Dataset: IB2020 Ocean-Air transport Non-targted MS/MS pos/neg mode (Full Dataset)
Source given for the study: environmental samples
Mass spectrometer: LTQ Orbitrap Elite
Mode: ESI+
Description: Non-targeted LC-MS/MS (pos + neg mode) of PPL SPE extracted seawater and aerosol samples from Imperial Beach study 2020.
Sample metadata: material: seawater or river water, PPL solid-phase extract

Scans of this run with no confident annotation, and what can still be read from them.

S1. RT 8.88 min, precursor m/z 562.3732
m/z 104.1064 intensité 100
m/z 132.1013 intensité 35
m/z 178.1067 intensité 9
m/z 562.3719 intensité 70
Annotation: [M+H]+ of C32H51NO7; a weak lead is LDGCC 22:6, CCC=CCC=CCC=CCC=CCC=CCC=CCCC(=O)OCC(O)COC(OCC[N+](C)(C)C)C(=O)[O-] or something close to it. Confidence 0.66.
Structure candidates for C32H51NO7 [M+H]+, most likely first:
LDGCC 22:6, CCC=CCC=CCC=CCC=CCC=CCC=CCCC(=O)OCC(O)COC(OCC[N+](C)(C)C)C(=O)[O-] (0.66)
CCC=CCC=CCC=CCC=CCC=CCC=CCCC(=O)OC(CO)COC(OCC[N+](C)(C)C)C(=O)[O-] (in silico) (0.03)
something else (0.31)
Peak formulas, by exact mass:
104.1064: C5H14NO+
132.1013: C6H14NO2+
178.1067: C7H16NO4+
562.3719: precursor

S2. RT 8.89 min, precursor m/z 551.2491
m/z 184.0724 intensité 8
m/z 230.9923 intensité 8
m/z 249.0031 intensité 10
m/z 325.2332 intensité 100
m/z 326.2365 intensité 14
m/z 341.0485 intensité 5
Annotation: A weak lead: SQMG 14:0, C23H44O11S, [M+Na]+. Confidence 0.53.
Peak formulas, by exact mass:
249.0031: C6H10NaO7S+
325.2332: C17H34NaO4+
341.0485: C9H18NaO10S+

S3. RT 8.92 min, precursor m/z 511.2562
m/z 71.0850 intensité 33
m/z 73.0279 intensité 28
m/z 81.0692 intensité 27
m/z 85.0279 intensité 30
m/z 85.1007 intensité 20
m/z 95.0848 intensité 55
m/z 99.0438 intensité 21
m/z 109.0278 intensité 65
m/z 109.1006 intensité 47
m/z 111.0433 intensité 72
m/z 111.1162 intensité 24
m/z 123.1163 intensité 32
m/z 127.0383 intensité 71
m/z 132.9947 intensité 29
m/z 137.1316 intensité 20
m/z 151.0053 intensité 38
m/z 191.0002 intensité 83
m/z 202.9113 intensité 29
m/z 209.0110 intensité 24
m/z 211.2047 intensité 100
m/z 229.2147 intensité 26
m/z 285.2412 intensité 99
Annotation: A weak lead: SQMG 14:0, C23H44O11S, [M+H-H2O]+. Confidence 0.50.
Peak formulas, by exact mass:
71.0850: C5H11+
73.0279: C3H5O2+
81.0692: C6H9+
85.0279: C4H5O2+
85.1007: C6H13+
95.0848: C7H11+
99.0438: C5H7O2+
109.0278: C6H5O2+
109.1006: C8H13+
111.0433: C6H7O2+
111.1162: C8H15+
123.1163: C9H15+
127.0383: C6H7O3+
132.9947: C4H5O3S+
137.1316: C10H17+
151.0053: C4H7O4S+
191.0002: C6H7O5S+
209.0110: C6H9O6S+
211.2047: C14H27O+
229.2147: C14H29O2+
285.2412: C17H33O3+

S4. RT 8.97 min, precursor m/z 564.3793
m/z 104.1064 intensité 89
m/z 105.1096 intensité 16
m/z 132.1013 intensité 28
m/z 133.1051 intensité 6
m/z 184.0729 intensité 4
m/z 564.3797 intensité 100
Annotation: Fragments with one fitting formula: 132.1013 C6H14NO2+, 104.1064 C5H14NO+. Often a marker: 104.1064 (choline); isomers are possible. Candidate ion formulas, none certain: C34H50N3O4+, score 0.11.

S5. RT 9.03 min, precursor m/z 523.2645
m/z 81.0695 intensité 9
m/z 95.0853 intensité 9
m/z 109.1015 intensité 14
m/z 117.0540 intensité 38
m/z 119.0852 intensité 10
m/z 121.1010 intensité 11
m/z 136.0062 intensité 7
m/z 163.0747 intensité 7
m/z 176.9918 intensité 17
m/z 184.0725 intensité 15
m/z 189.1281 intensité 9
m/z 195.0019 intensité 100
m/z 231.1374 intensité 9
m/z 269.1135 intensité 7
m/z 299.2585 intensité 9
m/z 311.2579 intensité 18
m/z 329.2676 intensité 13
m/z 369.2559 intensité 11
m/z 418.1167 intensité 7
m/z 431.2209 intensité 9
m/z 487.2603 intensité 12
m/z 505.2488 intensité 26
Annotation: Fragments with one fitting formula: 121.1010 C9H13+, 119.0852 C9H11+, 117.0540 C5H9O3+, 95.0853 C7H11+, 81.0695 C6H9+.

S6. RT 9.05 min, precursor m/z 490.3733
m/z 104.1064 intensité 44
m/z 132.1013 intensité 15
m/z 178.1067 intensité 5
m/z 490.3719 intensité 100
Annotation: [M+H]+ of C26H51NO7; probably LDGCC 16:0, CCCCCCCCCCCCCCCC(=O)OCC(O)COC(OCC[N+](C)(C)C)C(=O)[O-] or a near isomer. Confidence 0.83.
Structure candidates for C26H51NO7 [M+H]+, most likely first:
LDGCC 16:0, CCCCCCCCCCCCCCCC(=O)OCC(O)COC(OCC[N+](C)(C)C)C(=O)[O-] (0.83)
something else (0.17)
Peak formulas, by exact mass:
104.1064: C5H14NO+
132.1013: C6H14NO2+
178.1067: C7H16NO4+
490.3719: precursor

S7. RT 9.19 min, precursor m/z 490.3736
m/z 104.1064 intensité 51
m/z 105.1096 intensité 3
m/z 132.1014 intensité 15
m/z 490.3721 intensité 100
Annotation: [M+H]+ of C26H51NO7; probably LDGCC 16:0, CCCCCCCCCCCCCCCC(=O)OCC(O)COC(OCC[N+](C)(C)C)C(=O)[O-] or a near isomer. Confidence 0.84.
Structure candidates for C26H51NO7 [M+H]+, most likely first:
LDGCC 16:0, CCCCCCCCCCCCCCCC(=O)OCC(O)COC(OCC[N+](C)(C)C)C(=O)[O-] (0.84)
something else (0.16)
Peak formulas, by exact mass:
104.1064: C5H14NO+
132.1014: C6H14NO2+
490.3721: precursor

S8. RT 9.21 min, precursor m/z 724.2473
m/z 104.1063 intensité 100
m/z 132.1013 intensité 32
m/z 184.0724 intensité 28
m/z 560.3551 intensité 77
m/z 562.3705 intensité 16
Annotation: Fragments with one fitting formula: 132.1013 C6H14NO2+, 104.1063 C5H14NO+. Often a marker: 104.1063 (choline); isomers are possible.

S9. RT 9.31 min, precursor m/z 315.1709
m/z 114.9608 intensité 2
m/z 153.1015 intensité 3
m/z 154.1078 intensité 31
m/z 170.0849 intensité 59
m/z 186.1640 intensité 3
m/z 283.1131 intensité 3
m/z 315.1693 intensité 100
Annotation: Fragments with one fitting formula: 154.1078 C6H12N5+, 153.1015 C8H13N2O+.

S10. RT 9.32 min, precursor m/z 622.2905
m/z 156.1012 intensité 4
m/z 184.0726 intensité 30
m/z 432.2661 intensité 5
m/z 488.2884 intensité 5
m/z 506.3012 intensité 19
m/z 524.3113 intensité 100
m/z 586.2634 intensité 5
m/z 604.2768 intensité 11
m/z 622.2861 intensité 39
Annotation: Mass differences fit H2O to 604.2768, H3PO4 to 524.3113.

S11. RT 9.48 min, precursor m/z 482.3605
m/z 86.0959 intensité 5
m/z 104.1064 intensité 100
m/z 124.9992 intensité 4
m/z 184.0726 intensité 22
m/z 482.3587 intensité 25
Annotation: Probably LPC O-16:0, C24H52NO6P, as [M+H]+. Confidence 0.84.
Peak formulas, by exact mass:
86.0959: C5H12N+
104.1064: C5H14NO+
124.9992: C2H6O4P+
184.0726: C5H15NO4P+
482.3587: precursor

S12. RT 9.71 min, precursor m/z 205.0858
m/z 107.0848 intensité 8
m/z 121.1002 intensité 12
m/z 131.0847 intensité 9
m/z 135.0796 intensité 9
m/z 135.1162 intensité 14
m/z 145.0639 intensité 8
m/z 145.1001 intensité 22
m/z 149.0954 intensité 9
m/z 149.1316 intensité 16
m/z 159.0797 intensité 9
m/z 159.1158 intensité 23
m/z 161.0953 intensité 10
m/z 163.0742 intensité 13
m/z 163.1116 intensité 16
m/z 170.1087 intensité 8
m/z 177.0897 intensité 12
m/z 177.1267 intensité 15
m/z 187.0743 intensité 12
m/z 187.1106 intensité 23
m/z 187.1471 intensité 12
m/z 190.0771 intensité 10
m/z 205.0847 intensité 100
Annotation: Ion formula C12H13O3+; adduct and structure open.

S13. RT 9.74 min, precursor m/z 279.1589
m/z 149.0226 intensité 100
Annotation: Likely formula C16H22O4 ([M+H]+, ion C16H23O4+). Likely class: Benzene and substituted derivatives. Confidence 0.95.
Structure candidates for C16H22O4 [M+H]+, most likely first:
Dibutyl phthalate, CCCCOC(=O)c1ccccc1C(=O)OCCCC (0.30)
Diisobutyl phthalate, CC(C)COC(=O)c1ccccc1C(=O)OCC(C)C (0.07)
MEHP, CCCCC(CC)COC(=O)c1ccccc1C(=O)O (0.05)
something else (0.58)
Peak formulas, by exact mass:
149.0226: C8H5O3+

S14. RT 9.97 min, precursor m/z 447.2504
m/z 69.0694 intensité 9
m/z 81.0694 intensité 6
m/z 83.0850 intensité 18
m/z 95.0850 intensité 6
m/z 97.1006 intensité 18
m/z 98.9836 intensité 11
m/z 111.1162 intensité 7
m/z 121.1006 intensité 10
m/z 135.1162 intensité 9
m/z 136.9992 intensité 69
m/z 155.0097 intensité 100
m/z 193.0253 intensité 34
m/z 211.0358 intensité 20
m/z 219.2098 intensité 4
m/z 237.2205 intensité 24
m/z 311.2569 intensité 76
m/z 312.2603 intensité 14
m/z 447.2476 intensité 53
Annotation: Tentative composition C22H40O7P+. Likely class: Glycerophospholipids. Confidence 0.78.
Peak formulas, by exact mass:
69.0694: C5H9+
81.0694: C6H9+
83.0850: C6H11+
95.0850: C7H11+
97.1006: C7H13+
98.9836: H4O4P+
111.1162: C8H15+
121.1006: C9H13+
135.1162: C10H15+
136.9992: C3H6O4P+
155.0097: C3H8O5P+
193.0253: C6H10O5P+
211.0358: C6H12O6P+
219.2098: C16H27+
237.2205: C16H29O+
311.2569: C19H35O3+
447.2476: precursor

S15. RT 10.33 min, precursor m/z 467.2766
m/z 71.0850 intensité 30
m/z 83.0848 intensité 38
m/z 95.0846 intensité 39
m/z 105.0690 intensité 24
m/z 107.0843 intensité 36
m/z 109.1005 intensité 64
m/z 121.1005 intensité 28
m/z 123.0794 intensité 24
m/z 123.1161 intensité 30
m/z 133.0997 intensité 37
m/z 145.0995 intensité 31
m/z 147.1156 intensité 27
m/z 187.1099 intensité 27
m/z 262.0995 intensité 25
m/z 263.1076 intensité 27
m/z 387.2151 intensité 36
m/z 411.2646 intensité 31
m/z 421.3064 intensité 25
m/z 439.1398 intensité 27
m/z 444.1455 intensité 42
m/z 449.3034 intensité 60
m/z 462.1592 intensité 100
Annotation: Fragments with one fitting formula: 123.1161 C9H15+, 123.0794 C8H11O+, 121.1005 C9H13+, 109.1005 C8H13+, 105.0690 C8H9+, 95.0846 C7H11+, 83.0848 C6H11+, 71.0850 C5H11+.

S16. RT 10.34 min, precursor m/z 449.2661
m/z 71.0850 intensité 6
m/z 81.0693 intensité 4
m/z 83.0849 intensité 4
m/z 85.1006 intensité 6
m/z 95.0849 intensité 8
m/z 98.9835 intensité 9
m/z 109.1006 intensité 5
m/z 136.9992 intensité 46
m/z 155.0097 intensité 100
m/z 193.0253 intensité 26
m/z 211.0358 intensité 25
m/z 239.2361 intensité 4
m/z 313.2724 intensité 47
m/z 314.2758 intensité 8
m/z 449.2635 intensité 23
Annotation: Fragments with one fitting formula: 109.1006 C8H13+, 95.0849 C7H11+, 85.1006 C6H13+, 71.0850 C5H11+. Candidate ion formulas, none certain: C22H42O7P+, score 0.43.

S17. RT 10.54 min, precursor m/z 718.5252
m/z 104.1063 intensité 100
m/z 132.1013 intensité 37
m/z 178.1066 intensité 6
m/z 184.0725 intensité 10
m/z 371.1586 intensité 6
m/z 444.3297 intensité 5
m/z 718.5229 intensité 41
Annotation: Tentative composition C42H72NO8+.
Peak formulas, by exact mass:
104.1063: C5H14NO+
132.1013: C6H14NO2+
178.1066: C7H16NO4+
184.0725: C9H12O4+•
444.3297: C24H46NO6+
718.5229: precursor

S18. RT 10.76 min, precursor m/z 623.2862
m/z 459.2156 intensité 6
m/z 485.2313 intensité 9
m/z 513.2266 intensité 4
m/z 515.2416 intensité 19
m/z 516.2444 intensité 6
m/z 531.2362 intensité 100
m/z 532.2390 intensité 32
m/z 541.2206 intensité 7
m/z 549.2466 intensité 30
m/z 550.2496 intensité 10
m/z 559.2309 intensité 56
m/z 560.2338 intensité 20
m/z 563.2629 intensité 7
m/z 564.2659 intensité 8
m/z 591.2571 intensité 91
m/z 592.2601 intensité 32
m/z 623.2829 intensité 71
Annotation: Tentative composition C36H39N4O6+. This scan alone may not settle the call. Confidence 0.82.
Structure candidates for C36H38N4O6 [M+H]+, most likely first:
C=Cc1c2[nH]c(c1C)C=C1NC(=C3c4[nH]c(c(C)c4C(=O)C3C(=O)OC)C=c3[nH]c(c(C=O)c3CC)=C2)C(CCC(=O)OC)C1C (0.14)
COC(=O)CCC1=C(C)C2=NC1=CC1=NC(=CC3=NC(=Cc4[nH]c(c(=C(C)O)c4C)=C2)C(C(C)=O)=C3C)C(C)=C1CCC(=O)OC (0.07)
COC(=O)CCC1=C(C)c2cc3[nH]c(cc4[nH]c(cc5nc(cc1n2)C(CCC(=O)OC)=C5C)c(C1CO1)c4C)c(C1CO1)c3C (0.03)
something else (0.76)
Peak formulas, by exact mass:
531.2362: C33H31N4O3+ (C3H8O3 lost)
541.2206: C34H29N4O3+ (C2H10O3 lost)
549.2466: C33H33N4O4+ (C3H6O2 lost)
559.2309: C34H31N4O4+ (C2H8O2 lost)
563.2629: C34H35N4O4+ (C2H4O2 lost)
591.2571: C35H35N4O5+ (CH4O lost)
623.2829: precursor

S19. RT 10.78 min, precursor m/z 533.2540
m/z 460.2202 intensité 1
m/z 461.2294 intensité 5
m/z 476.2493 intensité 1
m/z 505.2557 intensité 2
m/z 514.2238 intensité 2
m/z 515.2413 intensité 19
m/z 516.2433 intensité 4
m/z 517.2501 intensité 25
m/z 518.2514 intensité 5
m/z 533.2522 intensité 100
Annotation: Tentative composition C33H33N4O3+.

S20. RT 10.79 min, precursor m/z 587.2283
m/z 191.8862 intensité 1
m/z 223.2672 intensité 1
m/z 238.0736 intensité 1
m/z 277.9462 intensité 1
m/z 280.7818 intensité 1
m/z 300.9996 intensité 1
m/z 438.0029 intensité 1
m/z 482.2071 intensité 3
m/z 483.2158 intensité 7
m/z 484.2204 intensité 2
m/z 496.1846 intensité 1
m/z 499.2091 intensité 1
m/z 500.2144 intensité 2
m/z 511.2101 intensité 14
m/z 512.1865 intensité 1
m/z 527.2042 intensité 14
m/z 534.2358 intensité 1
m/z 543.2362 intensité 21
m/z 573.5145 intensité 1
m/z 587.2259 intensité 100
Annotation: Tentative composition C35H31N4O5+. Confidence 0.61.
Structure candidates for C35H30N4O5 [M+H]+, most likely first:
C=CC1=C(C)c2cc3[nH]c(cc4nc(c5c6[nH]c(cc1n2)c(C)c6C(O)=C5C(=O)OC)C(C=CC(=O)O)=C4C)c(C)c3C=C (0.44)
C=CC1=C(C)c2cc3[nH]c(cc4nc(c5c6[nH]c(cc1n2)c(C)c6C(=O)C5C(=O)OC)C(C=CC1OO1)=C4C)c(C)c3C=C (0.03)
something else (0.53)
Peak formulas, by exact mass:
496.1846: C29H26N3O5+ (C6H5N lost)
499.2091: C32H27N4O2+ (C3H4O3 lost)
511.2101: C33H27N4O2+ (C2H4O3 lost)
527.2042: C33H27N4O3+ (C2H4O2 lost)
543.2362: C34H31N4O3+ (CO2 lost)
587.2259: precursor

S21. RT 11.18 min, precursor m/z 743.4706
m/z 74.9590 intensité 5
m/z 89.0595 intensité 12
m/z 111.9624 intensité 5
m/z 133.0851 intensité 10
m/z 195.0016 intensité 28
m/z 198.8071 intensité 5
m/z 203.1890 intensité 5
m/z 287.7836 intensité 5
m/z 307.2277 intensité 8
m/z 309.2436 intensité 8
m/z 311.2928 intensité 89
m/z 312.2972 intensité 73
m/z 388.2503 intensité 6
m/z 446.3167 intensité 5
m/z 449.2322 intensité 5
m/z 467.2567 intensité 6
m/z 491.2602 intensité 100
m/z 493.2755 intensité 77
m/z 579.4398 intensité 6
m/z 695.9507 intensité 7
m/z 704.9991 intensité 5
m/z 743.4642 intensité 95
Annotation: Fragments with one fitting formula: 133.0851 C6H13O3+, 89.0595 C4H9O2+.

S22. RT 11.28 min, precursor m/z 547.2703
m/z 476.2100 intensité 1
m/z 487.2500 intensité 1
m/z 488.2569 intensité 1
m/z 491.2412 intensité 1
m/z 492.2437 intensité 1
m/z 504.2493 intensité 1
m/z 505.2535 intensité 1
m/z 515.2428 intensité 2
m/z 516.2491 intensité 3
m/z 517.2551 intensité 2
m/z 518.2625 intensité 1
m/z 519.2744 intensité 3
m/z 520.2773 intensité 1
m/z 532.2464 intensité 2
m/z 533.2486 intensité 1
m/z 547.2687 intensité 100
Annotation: Tentative composition C34H35N4O3+. Confidence 0.54.
Structure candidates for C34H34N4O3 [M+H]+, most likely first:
C=CC1=C(C)C2=NC1=CC1=NC(=CC3=C(C)C4=C(O)C5(OC)C(=O)CCC6C(=C5C4=N3)NC(=C2)C6C)C(CC)=C1C (0.45)
something else (0.55)
Peak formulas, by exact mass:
476.2100: C34H26N3+ (H9NO3 lost)
491.2412: C31H31N4O2+ (C3H4O lost)
515.2428: C33H31N4O2+ (CH4O lost)
516.2491: C33H32N4O2+•
519.2744: C33H35N4O2+ (CO lost)
547.2687: precursor
